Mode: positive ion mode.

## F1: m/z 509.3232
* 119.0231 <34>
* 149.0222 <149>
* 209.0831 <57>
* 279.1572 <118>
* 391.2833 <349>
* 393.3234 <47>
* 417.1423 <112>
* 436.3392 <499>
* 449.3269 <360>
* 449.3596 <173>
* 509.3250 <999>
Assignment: Ion formula C27H50KO6+; adduct and structure open. This ion alone may not settle the call. RT 314 s.

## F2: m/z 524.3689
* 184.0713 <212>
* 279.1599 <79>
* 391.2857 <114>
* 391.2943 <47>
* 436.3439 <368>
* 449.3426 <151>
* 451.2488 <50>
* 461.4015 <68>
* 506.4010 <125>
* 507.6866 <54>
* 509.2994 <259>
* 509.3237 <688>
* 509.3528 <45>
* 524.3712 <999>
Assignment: Ion formula C26H55NO7P+; adduct and structure open. This scan alone may not settle the call. RT 314 s.

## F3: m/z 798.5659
* 149.0219 <78>
* 184.0723 <305> [C5H15NO4P+]
* 219.1754 <103> [C15H23O+]
* 391.2838 <202> [C24H39O4+]
* 557.1700 <47>
* 571.3752 <193> [C31H56O7P+]
* 616.1784 <228>
* 630.4431 <352>
* 676.2279 <48>
* 702.4532 <96>
* 719.4832 <74>
* 719.5649 <78>
* 780.5522 <203> [C44H79NO8P+ loss of H2O]
* 798.5649 <999> [C44H81NO9P+ precursor]
Assignment: Tentative composition C44H81NO9P+. Likely class: Glycerophospholipids. RT 315 s.

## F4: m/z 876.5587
* 184.0728 <53> [C5H15NO4P+]
* 313.2725 <52> [C19H37O3+]
* 391.2852 <45> [C24H39O4+]
* 571.3739 <20>
* 599.5028 <999> [C39H67O4+]
* 616.1689 <33>
* 630.4525 <54>
* 719.4717 <22>
* 780.5491 <57>
* 798.5632 <307> [C44H81NO9P+ loss of CH2O4]
* 859.5314 <182> [C45H80O13P+ loss of NH3]
* 876.5616 <182> [C45H83NO13P+ precursor]
Assignment: Tentative composition C45H83NO13P+. RT 315 s.

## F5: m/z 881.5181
* 313.2722 <66> [C19H37O3+]
* 599.5027 <999>
* 798.5650 <119>
* 859.5353 <123>
* 876.5587 <133>
* 881.5189 <128> [C45H79NaO13P+ precursor]
Assignment: Likely the lipid PI 36:4 (C45H79O13P, [M+Na]+). RT 315 s.

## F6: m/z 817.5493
* 163.1111 <24>
* 179.1055 <19>
* 184.0733 <27>
* 217.1582 <161> [C15H21O+]
* 219.1742 <921> [C15H23O+]
* 260.1644 <66> [C16H22NO2+]
* 346.1760 <204> [C18H24N3O4+]
* 564.3436 <736> [C33H46N3O5+]
* 632.3328 <263> [C36H46N3O7+]
* 688.3952 <288> [C40H54N3O7+]
* 705.5533 <141> [C45H73N2O4+]
* 744.4586 <110> [C44H62N3O7+ loss of C4H11N]
* 782.5092 <319> [C48H68N3O6+ loss of H2O + NH3]
* 817.5482 <999> [C48H73N4O7+ precursor]
Assignment: Likely formula C48H69N3O7 ([M+NH4]+, ion C48H73N4O7+). Likely class: Benzene and substituted derivatives. RT 318 s.
Ranked candidates for C48H69N3O7 [M+NH4]+: CC(C)(C)c1cc(Cn2c(=O)n(Cc3cc(C(C)(C)C)c(O)c(C(C)(C)C)c3)c(=O)n(C(O)c3cc(C(C)(C)C)c(O)c(C(C)(C)C)c3)c2=O)cc(C(C)(C)C)c1O (in silico) (0.12); CC(C)(C)c1cc(Cn2c(=O)n(Cc3cc(C(C)(C)C)c(O)c(C(C)(C)C)c3)c(=O)n(Cc3cc(C(C)(C)C)c(O)c(C(C)(C)CO)c3)c2=O)cc(C(C)(C)C)c1O (in silico) (0.04); none of these (0.84)

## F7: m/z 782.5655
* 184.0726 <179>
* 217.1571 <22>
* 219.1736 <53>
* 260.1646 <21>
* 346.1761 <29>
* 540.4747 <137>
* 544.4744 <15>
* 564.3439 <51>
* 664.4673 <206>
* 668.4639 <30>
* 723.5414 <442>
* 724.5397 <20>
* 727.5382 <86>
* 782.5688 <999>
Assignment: Ion formula C44H81NO8P+; adduct and structure open. RT 319 s.

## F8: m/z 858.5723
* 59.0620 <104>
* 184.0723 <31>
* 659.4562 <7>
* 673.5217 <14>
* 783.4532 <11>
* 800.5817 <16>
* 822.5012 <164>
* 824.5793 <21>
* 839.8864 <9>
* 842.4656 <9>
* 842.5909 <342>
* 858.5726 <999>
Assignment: Tentative composition C50H76N5O7+. This ion alone may not settle the call. RT 320 s.

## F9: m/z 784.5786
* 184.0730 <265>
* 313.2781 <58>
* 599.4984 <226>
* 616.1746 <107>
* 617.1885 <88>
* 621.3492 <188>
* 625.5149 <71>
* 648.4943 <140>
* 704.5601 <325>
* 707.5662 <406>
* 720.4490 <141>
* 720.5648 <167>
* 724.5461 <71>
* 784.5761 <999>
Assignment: Tentative composition C44H81NO8P+. What was isolated is the M+2 isotope of that ion. RT 322 s.

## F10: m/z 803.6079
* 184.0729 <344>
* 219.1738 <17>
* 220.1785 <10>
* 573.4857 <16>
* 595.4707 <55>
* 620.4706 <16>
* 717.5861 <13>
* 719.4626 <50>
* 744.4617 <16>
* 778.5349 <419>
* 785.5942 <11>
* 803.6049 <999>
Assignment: Tentative composition C47H84N2O6P+. RT 353 s.

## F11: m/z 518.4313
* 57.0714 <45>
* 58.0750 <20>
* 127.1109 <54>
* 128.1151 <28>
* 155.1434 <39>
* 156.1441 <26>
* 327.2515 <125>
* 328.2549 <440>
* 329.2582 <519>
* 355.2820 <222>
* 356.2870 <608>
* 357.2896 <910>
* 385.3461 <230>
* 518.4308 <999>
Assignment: Tentative composition C29H58NO6+. What was isolated is the M+2 isotope of that ion. RT 359 s.

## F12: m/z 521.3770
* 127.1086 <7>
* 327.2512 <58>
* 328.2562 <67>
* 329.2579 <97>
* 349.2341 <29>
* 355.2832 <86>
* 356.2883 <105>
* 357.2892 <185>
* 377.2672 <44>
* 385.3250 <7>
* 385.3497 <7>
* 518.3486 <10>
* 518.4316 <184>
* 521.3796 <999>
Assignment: Tentative composition C29H54NaO6+. This ion alone may not settle the call. RT 359 s.

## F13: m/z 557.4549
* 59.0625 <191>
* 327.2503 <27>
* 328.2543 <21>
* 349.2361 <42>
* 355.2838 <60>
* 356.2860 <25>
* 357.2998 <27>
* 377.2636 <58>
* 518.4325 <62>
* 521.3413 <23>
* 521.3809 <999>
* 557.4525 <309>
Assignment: Tentative composition C31H61N2O6+. This ion alone may not settle the call. Some main peaks are unassigned, so the spectrum may be mixed. RT 360 s.

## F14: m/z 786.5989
* 184.0725 <275> [C5H15NO4P+]
* 756.5521 <946> [C42H79NO8P+ loss of C2H6]
* 775.5480 <21>
* 786.5953 <999> [C44H85NO8P+ precursor]
Assignment: Tentative composition C44H85NO8P+. Likely class: Glycerophospholipids. RT 367 s.

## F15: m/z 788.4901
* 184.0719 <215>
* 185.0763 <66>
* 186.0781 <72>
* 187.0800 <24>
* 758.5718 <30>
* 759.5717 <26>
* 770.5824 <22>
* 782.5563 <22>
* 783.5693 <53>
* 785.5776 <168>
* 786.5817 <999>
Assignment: Tentative composition C42H72NNaO9P+. This ion alone may not settle the call. Some main peaks are unassigned, so the spectrum may be mixed. RT 379 s.

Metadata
Organism or sample type: Mus musculus
This injection: material: plasma; time: 10 months; treatment: maternal Western diet plus BPA
Title: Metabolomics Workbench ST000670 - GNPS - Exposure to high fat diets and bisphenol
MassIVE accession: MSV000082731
